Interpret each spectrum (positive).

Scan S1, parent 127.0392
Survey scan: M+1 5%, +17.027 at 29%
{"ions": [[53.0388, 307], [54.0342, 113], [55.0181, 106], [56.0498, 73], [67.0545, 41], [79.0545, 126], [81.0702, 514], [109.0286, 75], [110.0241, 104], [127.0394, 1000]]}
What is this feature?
The ion is C6H7O3+. Eluted at 13.9 min. Collision energy 40.

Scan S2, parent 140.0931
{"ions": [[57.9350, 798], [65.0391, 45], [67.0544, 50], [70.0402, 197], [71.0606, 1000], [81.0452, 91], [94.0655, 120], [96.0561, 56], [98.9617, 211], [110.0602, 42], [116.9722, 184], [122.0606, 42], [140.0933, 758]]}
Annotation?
C5H10N5+; most likely C5H9N5 as [M+H]+. No structure assigned. The spectrum may be mixed. Eluted at 14.0 min. Collision energy 40.

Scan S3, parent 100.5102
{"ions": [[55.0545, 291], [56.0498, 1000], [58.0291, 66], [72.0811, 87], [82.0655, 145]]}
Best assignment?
No formula scored well. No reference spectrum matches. The spectrum may be mixed. Eluted at 13.8 min. Collision energy 40.

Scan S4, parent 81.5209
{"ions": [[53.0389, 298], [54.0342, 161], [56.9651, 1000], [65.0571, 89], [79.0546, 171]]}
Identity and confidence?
No formula scored well. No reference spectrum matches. Eluted at 13.7 min. Collision energy 40.

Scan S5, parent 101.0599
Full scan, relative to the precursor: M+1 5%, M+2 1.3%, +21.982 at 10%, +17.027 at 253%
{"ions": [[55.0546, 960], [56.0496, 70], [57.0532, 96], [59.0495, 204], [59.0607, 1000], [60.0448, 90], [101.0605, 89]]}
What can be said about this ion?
The ion is C5H9O2+. This scan alone may not settle the call. Eluted at 14.0 min. Collision energy 40.
Peak formulas, by exact mass: 101.0605 C5H9O2+ precursor; 59.0495 C3H7O+ loss of C2H2O; 55.0546 C4H7+ loss of CH2O2

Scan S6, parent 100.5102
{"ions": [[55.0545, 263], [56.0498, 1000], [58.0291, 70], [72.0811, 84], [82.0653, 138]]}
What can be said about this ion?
No formula scored well. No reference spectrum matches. The spectrum may be mixed. Eluted at 13.9 min. Collision energy 40.

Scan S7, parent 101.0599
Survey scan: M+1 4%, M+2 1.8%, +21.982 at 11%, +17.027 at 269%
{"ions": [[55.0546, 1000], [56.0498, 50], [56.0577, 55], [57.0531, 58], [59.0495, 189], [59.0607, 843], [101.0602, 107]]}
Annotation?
The ion is C5H9O2+. This scan alone may not settle the call. Eluted at 13.7 min. Collision energy 40.
Peak formulas, by exact mass: 101.0602 C5H9O2+ precursor; 59.0495 C3H7O+ loss of C2H2O; 55.0546 C4H7+ loss of CH2O2

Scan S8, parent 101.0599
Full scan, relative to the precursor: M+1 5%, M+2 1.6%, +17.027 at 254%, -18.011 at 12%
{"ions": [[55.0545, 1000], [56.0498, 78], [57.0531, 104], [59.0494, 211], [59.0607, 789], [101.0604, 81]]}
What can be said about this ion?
C5H9O2+; most likely C5H8O2 as [M+H]+. No structure assigned. Eluted at 13.6 min. Collision energy 40.
Chance of each structure for C5H8O2 [M+H]+: 5-valerolactone, O=C1CCCCO1, p=0.16; 3,3-Dimethylacrylic acid, CC(C)=CC(=O)O, p=0.06; 4-pentenoic acid, C=CCCC(=O)O, p=0.05; Tiglic acid, CC=C(C)C(=O)O, p=0.05; Gamma-Valerolactone, CC1CCC(=O)O1, p=0.03; none of these, p=0.65
Peak formulas, by exact mass: 101.0604 C5H9O2+ precursor; 59.0494 C3H7O+ loss of C2H2O; 55.0545 C4H7+ loss of CH2O2

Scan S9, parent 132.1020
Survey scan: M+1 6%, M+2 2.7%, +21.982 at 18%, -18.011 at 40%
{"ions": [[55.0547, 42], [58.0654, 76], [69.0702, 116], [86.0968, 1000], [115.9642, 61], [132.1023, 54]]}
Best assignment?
Tentatively Isoleucine, CCC(C)C(N)C(=O)O or a related isomer (C6H13NO2, [M+H]+). Likely class: Carboxylic acids and derivatives. Eluted at 13.7 min. Collision energy 40.
Chance of each structure for C6H13NO2 [M+H]+: Isoleucine, CCC(C)C(N)C(=O)O, p=0.26; Leucine, CC(C)CC(N)C(=O)O, p=0.09; Norleucine, CCCCC(N)C(=O)O, p=0.03; none of these, p=0.62
Peak formulas, by exact mass: 132.1023 C6H14NO2+ precursor; 86.0968 C5H12N+ loss of CH2O2; 69.0702 C5H9+ loss of CH5NO2; 58.0654 C3H8N+ loss of C3H6O2; 55.0547 C4H7+ loss of C2H7NO2

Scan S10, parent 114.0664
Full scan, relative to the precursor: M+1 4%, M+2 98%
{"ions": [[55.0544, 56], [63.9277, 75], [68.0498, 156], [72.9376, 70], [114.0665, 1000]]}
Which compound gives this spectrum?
C4H8N3O+; most likely C4H7N3O as [M+H]+. No structure assigned. Eluted at 13.6 min. Collision energy 40.

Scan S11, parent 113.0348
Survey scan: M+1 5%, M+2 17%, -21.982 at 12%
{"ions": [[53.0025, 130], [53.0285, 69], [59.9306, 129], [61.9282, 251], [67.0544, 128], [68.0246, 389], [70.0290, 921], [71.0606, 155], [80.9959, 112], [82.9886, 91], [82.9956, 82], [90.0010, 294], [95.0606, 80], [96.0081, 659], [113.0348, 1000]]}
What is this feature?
[M+H]+ of C4H4N2O2; best candidate, uncertain: Uracil, O=c1cc[nH]c(=O)[nH]1. Eluted at 13.9 min. Collision energy 40.
Chance of each structure for C4H4N2O2 [M+H]+: Uracil, O=c1cc[nH]c(=O)[nH]1, p=0.51; 4-iminooxazin-3-one, N=c1cco[nH]c1=O, p=0.06; none of these, p=0.43
Peak formulas, by exact mass: 113.0348 C4H5N2O2+ precursor; 96.0081 C4H2NO2+ loss of NH3; 70.0290 C3H4NO+ loss of HNCO; 53.0025 C3HO+ loss of CH4N2O

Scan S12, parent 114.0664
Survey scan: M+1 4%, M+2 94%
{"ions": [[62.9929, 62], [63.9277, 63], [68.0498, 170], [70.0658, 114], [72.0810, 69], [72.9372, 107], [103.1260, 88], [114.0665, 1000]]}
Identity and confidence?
The ion is C4H8N3O+. This scan alone may not settle the call. Eluted at 14.0 min. Collision energy 40.

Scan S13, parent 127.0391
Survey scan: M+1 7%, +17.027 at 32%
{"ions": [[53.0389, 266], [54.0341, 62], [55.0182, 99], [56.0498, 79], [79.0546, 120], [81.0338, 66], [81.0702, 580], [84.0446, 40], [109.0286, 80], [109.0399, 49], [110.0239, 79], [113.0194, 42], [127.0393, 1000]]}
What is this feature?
The ion is C6H7O3+. Eluted at 13.8 min. Collision energy 40.

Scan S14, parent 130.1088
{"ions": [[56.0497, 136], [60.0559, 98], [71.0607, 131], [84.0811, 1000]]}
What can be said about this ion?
C4H12N5+; most likely C4H11N5 as [M+H]+. No structure assigned. Much of the strong signal is not assigned to this ion. The spectrum may be mixed. Eluted at 14.0 min. Collision energy 40.

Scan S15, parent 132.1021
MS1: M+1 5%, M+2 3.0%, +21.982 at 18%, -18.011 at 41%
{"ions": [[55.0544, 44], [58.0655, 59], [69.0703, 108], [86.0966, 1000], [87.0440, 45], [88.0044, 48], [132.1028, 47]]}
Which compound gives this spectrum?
Tentatively Isoleucine, CCC(C)C(N)C(=O)O or a related isomer (C6H13NO2, [M+H]+). Likely class: Carboxylic acids and derivatives. Eluted at 14.0 min. Collision energy 40.
Chance of each structure for C6H13NO2 [M+H]+: Isoleucine, CCC(C)C(N)C(=O)O, p=0.26; Leucine, CC(C)CC(N)C(=O)O, p=0.09; Norleucine, CCCCC(N)C(=O)O, p=0.03; none of these, p=0.62
Peak formulas, by exact mass: 132.1028 C6H14NO2+ precursor; 87.0440 C4H7O2+ loss of C2H7N; 86.0966 C5H12N+ loss of CH2O2; 69.0703 C5H9+ loss of CH5NO2; 58.0655 C3H8N+ loss of C3H6O2; 55.0544 C4H7+ loss of C2H7NO2

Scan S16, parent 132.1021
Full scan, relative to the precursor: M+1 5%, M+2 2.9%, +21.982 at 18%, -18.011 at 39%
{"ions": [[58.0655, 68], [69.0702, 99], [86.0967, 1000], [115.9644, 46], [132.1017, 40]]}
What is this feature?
Tentatively Isoleucine, CCC(C)C(N)C(=O)O or a related isomer (C6H13NO2, [M+H]+). Likely class: Carboxylic acids and derivatives. Eluted at 13.8 min. Collision energy 40.
Chance of each structure for C6H13NO2 [M+H]+: Isoleucine, CCC(C)C(N)C(=O)O, p=0.26; Leucine, CC(C)CC(N)C(=O)O, p=0.09; Norleucine, CCCCC(N)C(=O)O, p=0.03; none of these, p=0.62
Peak formulas, by exact mass: 132.1017 C6H14NO2+ precursor; 86.0967 C5H12N+ loss of CH2O2; 69.0702 C5H9+ loss of CH5NO2; 58.0655 C3H8N+ loss of C3H6O2

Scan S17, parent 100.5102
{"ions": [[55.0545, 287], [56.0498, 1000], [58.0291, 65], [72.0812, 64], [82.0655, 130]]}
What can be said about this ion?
No formula scored well. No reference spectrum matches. The spectrum may be mixed. Eluted at 13.6 min. Collision energy 40.

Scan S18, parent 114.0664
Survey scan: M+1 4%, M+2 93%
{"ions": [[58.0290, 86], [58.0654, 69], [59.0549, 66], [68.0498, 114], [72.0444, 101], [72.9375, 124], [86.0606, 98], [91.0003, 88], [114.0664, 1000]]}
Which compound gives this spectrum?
C4H8N3O+; most likely C4H7N3O as [M+H]+. No structure assigned. Eluted at 13.9 min. Collision energy 40.

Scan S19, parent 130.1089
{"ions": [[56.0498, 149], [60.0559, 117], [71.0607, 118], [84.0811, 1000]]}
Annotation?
C4H12N5+; most likely C4H11N5 as [M+H]+. No structure assigned. Much of the strong signal is not assigned to this ion. The spectrum may be mixed. Eluted at 13.6 min. Collision energy 40.

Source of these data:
Source: Homo sapiens
Instrument: Thermo Fusion Tribrid Orbitrap
Study design: Untargeted metabolomics of human feces was used to find candidate activators of the aryl hydrocarbon receptor produced by gut microbiota. Feces came from people at risk for cardiovascular disease in a crossover feeding trial with defined diets.
Material: feces
Extract: 80% methanol with 0.1% formic acid
Sample: treatment: defined diet; chromatography: Reversed phase; BEH C18 column (2.1 × 100 mm, 1.7 µm particle size; )
Title: Global profiling for human feces
Accession: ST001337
